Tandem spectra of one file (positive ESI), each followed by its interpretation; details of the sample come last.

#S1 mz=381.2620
381.2614 <1.00> <C20H38NaO5+ precursor>;
171.0628 <0.28> <C6H12NaO4+>;
173.0788 <0.04> <C6H14NaO4+>;
172.0664 <0.01>;
90.9770 <0.01>;
89.0602 <0.01>
Which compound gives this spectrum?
Best ion formula, uncertain: C20H38NaO5+. RT 712 s.

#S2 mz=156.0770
110.0717 <1.00> <C5H8N3+ histidine immonium>;
98.0479 <0.87>;
139.0742 <0.83> <C6H9N3O+•>;
69.0454 <0.46> <C3H5N2+ (C3H5NO2 lost)>;
114.1029 <0.25>;
97.0764 <0.25> <C5H9N2+ (CHNO2 lost)>;
109.0764 <0.24>;
156.0784 <0.23> <C6H10N3O2+ precursor>;
95.0860 <0.21>;
138.1025 <0.20>;
67.0549 <0.20> <C5H7+ (CH3N3O2 lost)>;
97.0654 <0.19>;
109.1015 <0.19>;
111.0920 <0.18>;
114.0665 <0.17> <C4H8N3O+ (C2H2O lost)>;
58.0659 <0.16> <C3H8N+ (C3H2N2O2 lost)>;
81.0704 <0.16>;
112.0874 <0.15> <C5H10N3+ (CO2 lost)>;
69.0706 <0.14> <C5H9+ (CHN3O2 lost)>;
85.0402 <0.13> <C3H5N2O+ (C3H5NO lost)>;
72.0815 <0.13> <C4H10N+ (C2N2O2 lost)>;
70.0658 <0.12> <C4H8N+ (C2H2N2O2 lost)>;
93.0704 <0.11>;
85.0766 <0.11> <C4H9N2+ (C2HNO2 lost)>;
73.0766 <0.10> <C3H9N2+ (C3HNO2 lost)>;
86.0606 <0.09> <C4H8NO+ (C2H2N2O lost)>;
98.0969 <0.09>;
115.0507 <0.09> <C4H7N2O2+ (C2H3N lost)>
What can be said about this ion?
Likely histidine, NC(Cc1c[nH]cn1)C(=O)O (C6H9N3O2, [M+H]+). RT 712 s.
Structure candidates for C6H9N3O2 [M+H]+, most likely first: histidine, NC(Cc1c[nH]cn1)C(=O)O: 0.75 | not listed: 0.25

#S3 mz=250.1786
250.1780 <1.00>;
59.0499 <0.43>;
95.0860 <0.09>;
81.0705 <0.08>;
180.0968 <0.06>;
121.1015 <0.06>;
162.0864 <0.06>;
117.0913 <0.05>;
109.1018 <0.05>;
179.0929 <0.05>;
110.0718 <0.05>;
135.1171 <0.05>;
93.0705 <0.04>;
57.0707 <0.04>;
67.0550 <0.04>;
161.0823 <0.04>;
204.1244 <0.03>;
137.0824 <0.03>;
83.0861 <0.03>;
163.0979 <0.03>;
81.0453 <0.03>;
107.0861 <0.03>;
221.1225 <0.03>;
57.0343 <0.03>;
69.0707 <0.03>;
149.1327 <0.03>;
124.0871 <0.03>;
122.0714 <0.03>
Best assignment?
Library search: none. No formula scored well. Low-mass fragments fit 149.1327 C11H17+, 135.1171 C10H15+, 121.1015 C9H13+, 117.0913 C6H13O2+, 109.1018 C8H13+, 95.0860 C7H11+, 83.0861 C6H11+, 81.0705 C6H9+, 69.0707 C5H9+, 67.0550 C5H7+, 59.0499 C3H7O+, 57.0707 C4H9+, 57.0343 C3H5O+. RT 712 s.

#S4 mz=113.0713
83.0610 <1.00> <C4H7N2+ (CH2O lost)>;
70.0658 <0.14> <C4H8N+ (HNCO lost)>;
54.0347 <0.14> <C3H4N+ (C2H5NO lost)>;
113.0714 <0.12> <C5H9N2O+ precursor>;
69.0342 <0.11> <C4H5O+ (CH4N2 lost)>;
71.0610 <0.09> <C3H7N2+ (C2H2O lost)>;
95.0608 <0.08> <C5H7N2+ (H2O lost)>;
96.0812 <0.08>;
85.0766 <0.06> <C4H9N2+ (CO lost)>;
68.0502 <0.05> <C4H6N+ (CH3NO lost)>;
84.0642 <0.05>;
60.0452 <0.05> <C2H6NO+ (C3H3N lost)>;
97.0765 <0.04>
Best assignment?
Ion C5H9N2O+, likely [M+H]+ of C5H8N2O; structure open. RT 713 s.

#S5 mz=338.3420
338.3418 <1.00> <C22H44NO+ precursor>;
83.0861 <0.47> <C6H11+>;
97.1017 <0.45> <C7H13+>;
69.0706 <0.42> <C5H9+>;
321.3153 <0.37> <C22H41O+ (NH3 lost)>;
57.0707 <0.31> <C4H9+>;
95.0860 <0.30> <C7H11+>;
81.0705 <0.26> <C6H9+>;
303.3047 <0.25> <C22H39+ (H2O + NH3 lost)>;
111.1172 <0.22> <C8H15+>;
135.1170 <0.22> <C10H15+>;
71.0862 <0.21> <C5H11+>;
109.1015 <0.20> <C8H13+>;
114.0917 <0.18> <C6H12NO+>;
121.1015 <0.18> <C9H13+>;
149.1326 <0.16> <C11H17+ (C11H27NO lost)>;
100.0762 <0.16> <C5H10NO+>;
127.0368 <0.15>;
85.1017 <0.14> <C6H13+>;
55.0550 <0.13> <C4H7+>;
97.0653 <0.12> <C6H9O+>;
111.0808 <0.12> <C7H11O+>;
67.0549 <0.11> <C5H7+>;
123.1172 <0.11> <C9H15+>;
107.0859 <0.10> <C8H11+>;
128.1072 <0.10> <C7H14NO+>;
125.0964 <0.10> <C8H13O+>;
163.1482 <0.10> <C12H19+ (C10H25NO lost)>
What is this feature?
Ion C22H44NO+, likely [M+H]+ of C22H43NO; structure open. Class: Fatty Acyls. RT 714 s.

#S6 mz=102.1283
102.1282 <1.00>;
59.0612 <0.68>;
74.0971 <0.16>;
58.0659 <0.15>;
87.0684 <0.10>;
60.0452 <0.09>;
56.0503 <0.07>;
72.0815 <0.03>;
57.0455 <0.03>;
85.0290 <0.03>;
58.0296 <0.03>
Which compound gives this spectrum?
The ion is C6H16N+. A better scan would help confirm this. RT 714 s.

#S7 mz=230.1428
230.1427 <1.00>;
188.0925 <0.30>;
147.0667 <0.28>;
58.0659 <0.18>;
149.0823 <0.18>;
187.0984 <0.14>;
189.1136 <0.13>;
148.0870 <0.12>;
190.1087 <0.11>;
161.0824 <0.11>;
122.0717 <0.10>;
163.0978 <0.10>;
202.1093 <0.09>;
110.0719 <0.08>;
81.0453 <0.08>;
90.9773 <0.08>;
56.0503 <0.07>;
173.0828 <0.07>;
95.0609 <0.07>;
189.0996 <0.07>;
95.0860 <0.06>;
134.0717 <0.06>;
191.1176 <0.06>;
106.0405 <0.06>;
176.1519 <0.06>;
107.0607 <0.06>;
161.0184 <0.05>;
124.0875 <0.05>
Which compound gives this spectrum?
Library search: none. No formula scored well. Low-mass fragments fit 124.0875 C6H10N3+, 110.0719 C5H8N3+, 95.0860 C7H11+, 95.0609 C5H7N2+, 81.0453 C4H5N2+, 58.0659 C3H8N+, 56.0503 C3H6N+. Often a marker: 110.0719 (histidine immonium); isomers are possible. RT 715 s.

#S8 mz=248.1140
161.0823 <1.00> <C8H9N4+ (C3H5NO2 lost)>;
179.0928 <1.00> <C8H11N4O+ (C3H3NO lost)>;
124.0872 <0.49> <C6H10N3+ (C5H4N2O2 lost)>;
137.0823 <0.49> <C6H9N4+ (C5H5NO2 lost)>;
220.1196 <0.28> <C10H14N5O+ (CO lost)>;
202.1087 <0.21> <C10H12N5+ (CH2O2 lost)>;
207.0872 <0.20>;
165.0773 <0.13> <C7H9N4O+ (C4H5NO lost)>;
205.1207 <0.10>;
59.0499 <0.09> <C3H7O+ (C8H7N5O lost)>;
81.0704 <0.08> <C6H9+ (C5H5N5O2 lost)>;
121.1014 <0.07>;
95.0861 <0.07> <C7H11+ (C4H3N5O2 lost)>;
180.0970 <0.07>;
135.1172 <0.07>;
162.0865 <0.06>;
95.0611 <0.05> <C5H7N2+ (C6H7N3O2 lost)>;
110.0717 <0.04> <C5H8N3+ (C6H6N2O2 lost)>;
120.0559 <0.04> <C6H6N3+ (C5H8N2O2 lost)>;
136.0870 <0.04> <C7H10N3+ (C4H4N2O2 lost)>;
149.1325 <0.04>;
57.0707 <0.04> <C4H9+ (C7H5N5O2 lost)>
What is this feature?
Best ion formula, uncertain: C11H14N5O2+. RT 716 s.

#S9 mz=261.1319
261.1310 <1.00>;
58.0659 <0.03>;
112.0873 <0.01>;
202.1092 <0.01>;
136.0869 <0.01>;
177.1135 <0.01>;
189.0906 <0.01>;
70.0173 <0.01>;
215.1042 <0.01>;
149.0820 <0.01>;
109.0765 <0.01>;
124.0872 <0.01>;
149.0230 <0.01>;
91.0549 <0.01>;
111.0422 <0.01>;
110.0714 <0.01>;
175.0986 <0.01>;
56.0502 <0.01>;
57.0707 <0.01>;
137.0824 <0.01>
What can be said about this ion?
Best ion formula, uncertain: C10H22NaO6+. Another ion of the same compound would help confirm this. RT 716 s.

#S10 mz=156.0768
98.0479 <1.00>;
139.0742 <0.98> <C6H9N3O+•>;
110.0716 <0.91> <C5H8N3+ histidine immonium>;
69.0454 <0.39> <C3H5N2+ (C3H5NO2 lost)>;
114.1029 <0.22>;
156.0783 <0.22> <C6H10N3O2+ precursor>;
109.0764 <0.19>;
58.0659 <0.18> <C3H8N+ (C3H2N2O2 lost)>;
95.0860 <0.18>;
97.0764 <0.17> <C5H9N2+ (CHNO2 lost)>;
114.0665 <0.17> <C4H8N3O+ (C2H2O lost)>;
138.1024 <0.17>;
67.0549 <0.15> <C5H7+ (CH3N3O2 lost)>;
109.1015 <0.15>;
97.0653 <0.15>;
81.0705 <0.14>;
69.0705 <0.14> <C5H9+ (CHN3O2 lost)>;
111.0920 <0.14>;
72.0814 <0.13> <C4H10N+ (C2N2O2 lost)>;
112.0872 <0.11> <C5H10N3+ (CO2 lost)>;
70.0658 <0.11> <C4H8N+ (C2H2N2O2 lost)>;
93.0703 <0.10>;
111.0808 <0.09>;
115.0505 <0.08> <C4H7N2O2+ (C2H3N lost)>;
85.0401 <0.08> <C3H5N2O+ (C3H5NO lost)>;
85.0765 <0.08> <C4H9N2+ (C2HNO2 lost)>;
98.0969 <0.08>;
73.0766 <0.08> <C3H9N2+ (C3HNO2 lost)>
What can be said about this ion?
Likely histidine, NC(Cc1c[nH]cn1)C(=O)O (C6H9N3O2, [M+H]+). RT 718 s.
Structure candidates for C6H9N3O2 [M+H]+, most likely first: histidine, NC(Cc1c[nH]cn1)C(=O)O: 0.75 | not listed: 0.25

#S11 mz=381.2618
381.2613 <1.00> <C20H38NaO5+ precursor>;
171.0628 <0.24> <C6H12NaO4+>;
173.0785 <0.05> <C6H14NaO4+>;
90.9771 <0.02>;
172.0664 <0.01>;
89.0602 <0.01>;
107.9671 <0.01>
Which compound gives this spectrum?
Best ion formula, uncertain: C20H38NaO5+. RT 718 s.

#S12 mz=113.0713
83.0610 <1.00> <C4H7N2+ (CH2O lost)>;
70.0658 <0.19> <C4H8N+ (HNCO lost)>;
54.0347 <0.14> <C3H4N+ (C2H5NO lost)>;
113.0714 <0.14> <C5H9N2O+ precursor>;
71.0610 <0.11> <C3H7N2+ (C2H2O lost)>;
69.0342 <0.11> <C4H5O+ (CH4N2 lost)>;
96.0813 <0.10>;
95.0609 <0.09> <C5H7N2+ (H2O lost)>;
85.0765 <0.07> <C4H9N2+ (CO lost)>;
68.0502 <0.06> <C4H6N+ (CH3NO lost)>;
60.0452 <0.05> <C2H6NO+ (C3H3N lost)>;
84.0642 <0.05>;
97.0765 <0.04>
What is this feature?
Ion C5H9N2O+, likely [M+H]+ of C5H8N2O; structure open. RT 718 s.

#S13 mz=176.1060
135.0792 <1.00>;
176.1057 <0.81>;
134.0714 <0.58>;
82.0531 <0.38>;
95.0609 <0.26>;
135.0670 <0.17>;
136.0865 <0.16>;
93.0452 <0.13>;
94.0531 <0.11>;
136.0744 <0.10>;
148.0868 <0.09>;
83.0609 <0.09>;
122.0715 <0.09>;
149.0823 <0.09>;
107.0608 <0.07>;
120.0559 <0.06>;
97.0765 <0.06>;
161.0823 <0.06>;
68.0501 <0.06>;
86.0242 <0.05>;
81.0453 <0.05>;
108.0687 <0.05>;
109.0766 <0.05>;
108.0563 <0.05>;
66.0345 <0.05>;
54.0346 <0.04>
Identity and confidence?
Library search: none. No formula scored well. Low-mass fragments fit 148.0868 C8H10N3+, 135.0670 C6H7N4+, 134.0714 C7H8N3+, 122.0715 C6H8N3+, 120.0559 C6H6N3+, 107.0608 C6H7N2+, 68.0501 C4H6N+. RT 719 s.

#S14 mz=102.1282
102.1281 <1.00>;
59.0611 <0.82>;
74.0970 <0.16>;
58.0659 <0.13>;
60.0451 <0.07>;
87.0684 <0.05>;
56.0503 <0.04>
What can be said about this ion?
The ion is C6H16N+. RT 720 s.

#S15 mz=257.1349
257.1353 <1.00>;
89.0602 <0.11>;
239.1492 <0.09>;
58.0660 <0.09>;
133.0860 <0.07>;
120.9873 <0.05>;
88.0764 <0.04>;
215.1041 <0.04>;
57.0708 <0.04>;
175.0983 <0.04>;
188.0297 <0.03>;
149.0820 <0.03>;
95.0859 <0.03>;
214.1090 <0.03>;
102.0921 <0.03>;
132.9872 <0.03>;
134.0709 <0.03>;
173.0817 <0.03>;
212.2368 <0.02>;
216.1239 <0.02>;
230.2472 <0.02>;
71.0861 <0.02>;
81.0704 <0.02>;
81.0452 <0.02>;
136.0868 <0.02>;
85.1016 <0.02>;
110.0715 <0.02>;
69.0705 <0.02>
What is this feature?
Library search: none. No formula scored well. Low-mass fragments fit 110.0715 C5H8N3+, 95.0859 C7H11+, 89.0602 C4H9O2+, 88.0764 C4H10NO+, 85.1016 C6H13+, 81.0704 C6H9+, 71.0861 C5H11+, 69.0705 C5H9+, 58.0660 C3H8N+, 57.0708 C4H9+. Often a marker: 110.0715 (histidine immonium), 89.0602 (polyethylene glycol unit); isomers are possible. RT 720 s.

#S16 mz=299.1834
299.1829 <1.00> <C14H28NaO5+ precursor>;
89.0602 <0.10> <C4H9O2+>;
184.8889 <0.10>;
87.0446 <0.07> <C4H7O2+>;
283.1749 <0.06>;
253.1775 <0.06> <C13H26NaO3+ (CH2O2 lost)>;
133.0861 <0.05> <C6H13O3+ (C8H15NaO2 lost)>;
162.0135 <0.04>;
257.1510 <0.04>;
162.9980 <0.03>;
175.0971 <0.03> <C8H15O4+ (C6H13NaO lost)>;
197.1149 <0.03> <C9H18NaO3+ (C5H10O2 lost)>;
95.0859 <0.03> <C7H11+>;
81.0702 <0.02> <C6H9+>;
57.0706 <0.02> <C4H9+>;
69.0705 <0.02> <C5H9+>;
83.0860 <0.02> <C6H11+>;
282.2798 <0.02>;
232.0923 <0.02>;
97.1016 <0.02> <C7H13+>;
90.9771 <0.02>;
231.0604 <0.01>;
177.1124 <0.01> <C8H17O4+ (C6H11NaO lost)>;
71.0862 <0.01> <C5H11+>;
255.1324 <0.01>;
109.1013 <0.01> <C8H13+ (C6H15NaO5 lost)>;
59.0499 <0.01> <C3H7O+>;
231.0967 <0.01>
Identity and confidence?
Best ion formula, uncertain: C14H28NaO5+. A better scan would help confirm this. RT 720 s.

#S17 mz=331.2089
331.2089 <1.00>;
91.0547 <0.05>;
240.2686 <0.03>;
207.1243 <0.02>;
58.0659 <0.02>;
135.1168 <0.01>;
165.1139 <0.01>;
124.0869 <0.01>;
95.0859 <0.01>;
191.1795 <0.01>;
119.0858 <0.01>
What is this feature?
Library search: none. No formula scored well. Low-mass fragments fit 165.1139 C8H13N4+, 135.1168 C10H15+, 124.0869 C6H10N3+, 119.0858 C9H11+, 95.0859 C7H11+, 91.0547 C7H7+, 58.0659 C3H8N+. Often a marker: 91.0547 (benzyl or tropylium); isomers are possible. RT 722 s.

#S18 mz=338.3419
338.3416 <1.00> <C22H44NO+ precursor>;
135.0030 <0.53>;
83.0861 <0.48> <C6H11+>;
97.1016 <0.46> <C7H13+>;
69.0705 <0.41> <C5H9+>;
321.3149 <0.32>;
95.0860 <0.30> <C7H11+>;
57.0706 <0.30> <C4H9+>;
81.0704 <0.26> <C6H9+>;
303.3046 <0.25> <C22H39+ (H2O + NH3 lost)>;
111.1171 <0.22> <C8H15+>;
135.1169 <0.21> <C10H15+>;
71.0862 <0.21> <C5H11+>;
109.1015 <0.20> <C8H13+>;
121.1014 <0.18> <C9H13+>;
114.0916 <0.17> <C6H12NO+>;
100.0761 <0.16> <C5H10NO+>;
149.1325 <0.15> <C11H17+ (C11H27NO lost)>;
85.1017 <0.14> <C6H13+>;
55.0550 <0.13> <C4H7+>;
128.1071 <0.12> <C7H14NO+>;
111.0807 <0.12> <C7H11O+>;
97.0652 <0.12> <C6H9O+>;
107.0859 <0.11> <C8H11+>;
123.1170 <0.11> <C9H15+>;
67.0549 <0.10> <C5H7+>;
163.1482 <0.09> <C12H19+ (C10H25NO lost)>;
127.0367 <0.09>
What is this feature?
A weak lead: FA 22:1 amide, C22H43NO, [M+H]+. RT 725 s.

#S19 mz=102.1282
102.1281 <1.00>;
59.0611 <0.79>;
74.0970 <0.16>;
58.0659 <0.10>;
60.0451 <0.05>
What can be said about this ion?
The ion is C6H16N+. RT 726 s.

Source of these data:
Mass spectrometer: Q Exactive
Sample metadata: run type: blank; method: polar-C18, positive PRM, Q Exactive Plus
Dataset: Massive UTEP BB Pos PRM 04192019
Repository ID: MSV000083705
